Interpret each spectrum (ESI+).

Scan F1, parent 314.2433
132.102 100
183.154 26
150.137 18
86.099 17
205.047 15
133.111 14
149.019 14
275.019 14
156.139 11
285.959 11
Best ion formula, uncertain: C16H32N3O3+. Another ion of the same compound would help confirm this. Elutes at 3.6 min.

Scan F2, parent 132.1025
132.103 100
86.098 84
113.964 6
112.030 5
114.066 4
[M+H]+ of C6H13NO2; a weak lead is Leucine, CC(C)CC(N)C(=O)O or something close to it. Elutes at 3.5 min.
Structure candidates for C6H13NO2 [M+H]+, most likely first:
Leucine, CC(C)CC(N)C(=O)O (64%)
Isoleucine, CCC(C)C(N)C(=O)O (6%)
not listed (30%)
Assigned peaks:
86.098 = C5H12N+ (CH2O2 lost)
132.103 = C6H14NO2+ precursor

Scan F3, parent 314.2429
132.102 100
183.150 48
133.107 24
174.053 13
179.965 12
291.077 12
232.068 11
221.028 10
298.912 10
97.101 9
Best ion formula, uncertain: C16H32N3O3+. Another ion of the same compound would help confirm this. Elutes at 3.6 min.
Assigned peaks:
97.101 = C7H13+
132.102 = C6H14NO2+
183.150 = C10H19N2O+

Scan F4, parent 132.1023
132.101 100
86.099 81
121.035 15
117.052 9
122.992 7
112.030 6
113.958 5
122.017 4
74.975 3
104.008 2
The ion is C6H14NO2+. A better scan would help confirm this. Elutes at 3.0 min.

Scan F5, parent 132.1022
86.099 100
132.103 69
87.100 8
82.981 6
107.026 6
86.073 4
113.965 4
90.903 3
The ion is C6H14NO2+. A better scan would help confirm this. Elutes at 2.7 min.

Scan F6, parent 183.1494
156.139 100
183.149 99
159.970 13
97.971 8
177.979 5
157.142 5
C10H19N2O+; most likely C10H18N2O as [M+H]+. No structure assigned. Elutes at 3.7 min.
Assigned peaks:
156.139 = C9H18NO+ (HCN lost)
183.149 = C10H19N2O+ precursor

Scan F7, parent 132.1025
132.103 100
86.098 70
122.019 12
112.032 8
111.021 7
Best ion formula, uncertain: C6H14NO2+. Elutes at 3.8 min.

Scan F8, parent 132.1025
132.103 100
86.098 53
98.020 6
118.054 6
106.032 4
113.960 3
Best ion formula, uncertain: C6H14NO2+. Elutes at 3.0 min.

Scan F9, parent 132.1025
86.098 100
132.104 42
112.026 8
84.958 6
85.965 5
The ion is C6H14NO2+. A better scan would help confirm this. Elutes at 2.9 min.

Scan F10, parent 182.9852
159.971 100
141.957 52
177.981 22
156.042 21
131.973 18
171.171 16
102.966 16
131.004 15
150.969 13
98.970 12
Likely inorganic or metal-containing ion. Elutes at 2.8 min.

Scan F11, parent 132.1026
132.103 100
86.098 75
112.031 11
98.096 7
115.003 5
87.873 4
Best ion formula, uncertain: C6H14NO2+. Elutes at 2.6 min.

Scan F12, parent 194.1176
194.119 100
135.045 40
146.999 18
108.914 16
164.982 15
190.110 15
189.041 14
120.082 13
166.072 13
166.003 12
Best ion formula, uncertain: C11H16NO2+. Elutes at 3.2 min.

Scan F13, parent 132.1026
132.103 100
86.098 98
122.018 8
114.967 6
Best ion formula, uncertain: C6H14NO2+. Elutes at 3.2 min.

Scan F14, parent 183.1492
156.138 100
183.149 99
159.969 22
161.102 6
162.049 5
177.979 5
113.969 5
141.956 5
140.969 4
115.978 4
C10H19N2O+; most likely C10H18N2O as [M+H]+. No structure assigned. Elutes at 3.8 min.
Assigned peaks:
156.138 = C9H18NO+ (HCN lost)
183.149 = C10H19N2O+ precursor

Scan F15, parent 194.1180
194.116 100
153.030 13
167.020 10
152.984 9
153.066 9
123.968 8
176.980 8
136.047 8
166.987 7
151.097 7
Best ion formula, uncertain: C11H16NO2+. A better scan would help confirm this. Elutes at 3.3 min.

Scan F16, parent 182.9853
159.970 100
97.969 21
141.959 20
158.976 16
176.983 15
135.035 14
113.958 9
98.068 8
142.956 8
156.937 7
Likely inorganic or metal-containing ion. Elutes at 3.0 min.

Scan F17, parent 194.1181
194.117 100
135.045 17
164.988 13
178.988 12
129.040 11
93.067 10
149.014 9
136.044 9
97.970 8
Best ion formula, uncertain: C11H16NO2+. A better scan would help confirm this. Elutes at 3.8 min.

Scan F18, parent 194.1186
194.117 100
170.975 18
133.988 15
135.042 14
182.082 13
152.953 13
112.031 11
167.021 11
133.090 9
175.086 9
The ion is C11H16NO2+. A better scan would help confirm this. Elutes at 2.8 min.

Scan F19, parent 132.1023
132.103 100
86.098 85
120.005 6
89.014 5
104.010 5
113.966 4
The ion is C6H14NO2+. A better scan would help confirm this. Elutes at 3.1 min.

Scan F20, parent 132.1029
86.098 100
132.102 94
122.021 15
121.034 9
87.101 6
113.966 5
C6H14NO2+; most likely C6H13NO2 as [M+H]+. No structure assigned. Elutes at 4.0 min.
Structure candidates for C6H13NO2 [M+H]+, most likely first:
Leucine, CC(C)CC(N)C(=O)O (26%)
Isoleucine, CCC(C)C(N)C(=O)O (3%)
not listed (71%)
Assigned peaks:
86.098 = C5H12N+ (CH2O2 lost)
132.102 = C6H14NO2+ precursor

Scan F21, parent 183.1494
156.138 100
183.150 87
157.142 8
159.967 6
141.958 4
C10H19N2O+; most likely C10H18N2O as [M+H]+. No structure assigned. A better scan would help confirm this. Elutes at 3.7 min.
Assigned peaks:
156.138 = C9H18NO+ (HCN lost)
183.150 = C10H19N2O+ precursor

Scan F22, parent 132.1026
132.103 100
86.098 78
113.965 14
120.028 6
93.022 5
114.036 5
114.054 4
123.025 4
C6H14NO2+; most likely C6H13NO2 as [M+H]+. No structure assigned. A better scan would help confirm this. Elutes at 4.0 min.
Structure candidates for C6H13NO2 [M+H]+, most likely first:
Isoleucine, CCC(C)C(N)C(=O)O (18%)
Leucine, CC(C)CC(N)C(=O)O (5%)
not listed (77%)
Assigned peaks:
86.098 = C5H12N+ (CH2O2 lost)
132.103 = C6H14NO2+ precursor

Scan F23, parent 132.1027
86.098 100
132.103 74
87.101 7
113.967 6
The ion is C6H14NO2+. A better scan would help confirm this. Elutes at 2.7 min.

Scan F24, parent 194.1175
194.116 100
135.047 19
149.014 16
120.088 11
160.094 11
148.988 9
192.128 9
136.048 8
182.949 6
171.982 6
The ion is C11H16NO2+. A better scan would help confirm this. Elutes at 2.7 min.

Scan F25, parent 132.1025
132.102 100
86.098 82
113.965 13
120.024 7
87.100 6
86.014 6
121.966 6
The ion is C6H14NO2+. A better scan would help confirm this. Elutes at 2.7 min.

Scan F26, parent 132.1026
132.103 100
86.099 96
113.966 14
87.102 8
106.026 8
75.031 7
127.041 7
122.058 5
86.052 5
The ion is C6H14NO2+. A better scan would help confirm this. Elutes at 3.1 min.

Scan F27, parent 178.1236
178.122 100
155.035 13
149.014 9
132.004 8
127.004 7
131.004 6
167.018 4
Best ion formula, uncertain: C11H16NO+. A better scan would help confirm this. Elutes at 3.9 min.

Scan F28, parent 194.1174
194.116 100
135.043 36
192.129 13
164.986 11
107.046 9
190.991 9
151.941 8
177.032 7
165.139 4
Best ion formula, uncertain: C11H16NO2+. Elutes at 2.7 min.

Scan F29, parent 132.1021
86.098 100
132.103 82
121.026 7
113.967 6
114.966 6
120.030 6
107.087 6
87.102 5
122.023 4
C6H14NO2+; most likely C6H13NO2 as [M+H]+. No structure assigned. A better scan would help confirm this. Elutes at 3.0 min.
Structure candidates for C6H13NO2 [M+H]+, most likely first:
Leucine, CC(C)CC(N)C(=O)O (27%)
Isoleucine, CCC(C)C(N)C(=O)O (4%)
not listed (69%)
Assigned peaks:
86.098 = C5H12N+ (CH2O2 lost)
132.103 = C6H14NO2+ precursor

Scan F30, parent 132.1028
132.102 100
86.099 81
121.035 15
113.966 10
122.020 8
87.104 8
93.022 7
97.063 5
Best ion formula, uncertain: C6H14NO2+. A better scan would help confirm this. Elutes at 3.2 min.

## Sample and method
Acquired on: maXis
Study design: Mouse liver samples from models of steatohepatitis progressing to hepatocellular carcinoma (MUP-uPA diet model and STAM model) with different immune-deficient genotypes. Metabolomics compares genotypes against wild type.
This injection: run type: blank
Dataset: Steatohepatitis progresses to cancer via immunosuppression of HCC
